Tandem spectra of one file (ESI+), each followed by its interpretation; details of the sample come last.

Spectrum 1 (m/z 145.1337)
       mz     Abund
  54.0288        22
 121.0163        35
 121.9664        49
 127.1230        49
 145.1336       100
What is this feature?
Likely formula C7H16N2O ([M+H]+, ion C7H17N2O+). RT = 0.1 min

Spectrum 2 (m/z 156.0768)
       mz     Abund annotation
  95.0607         5 C5H7N2+
 110.0716       100 C5H8N3+ histidine immonium
 128.1076         5
 139.0753         5
 146.8501         3
 156.0768        24 C6H10N3O2+ precursor
Identity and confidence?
Likely histidine, NC(Cc1c[nH]cn1)C(=O)O (C6H9N3O2, [M+H]+). Likely class: Carboxylic acids and derivatives. (p = 0.71). RT = 0.3 min.
Ranked candidates for C6H9N3O2 [M+H]+: histidine, NC(Cc1c[nH]cn1)C(=O)O 0.71 | something else 0.29

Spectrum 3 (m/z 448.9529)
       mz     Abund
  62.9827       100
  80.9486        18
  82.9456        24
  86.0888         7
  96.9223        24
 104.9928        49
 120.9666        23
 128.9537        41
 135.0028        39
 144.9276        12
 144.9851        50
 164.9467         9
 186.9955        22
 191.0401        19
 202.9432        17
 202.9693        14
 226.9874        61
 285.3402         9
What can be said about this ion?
Reads as inorganic or metal-containing ion. (p = 0.65) The spectrum may be mixed. RT = 0.3 min

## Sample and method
Sample origin: Homo sapiens
MS platform: Thermo Scientific Q Exactive Orbitrap
Method: lipidomics positive mode
Material: cerebrospinal fluid
Time: run-in end (before transplantation)
Treatment: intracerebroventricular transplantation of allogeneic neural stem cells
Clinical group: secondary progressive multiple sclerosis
Run details: time group: REND
Project: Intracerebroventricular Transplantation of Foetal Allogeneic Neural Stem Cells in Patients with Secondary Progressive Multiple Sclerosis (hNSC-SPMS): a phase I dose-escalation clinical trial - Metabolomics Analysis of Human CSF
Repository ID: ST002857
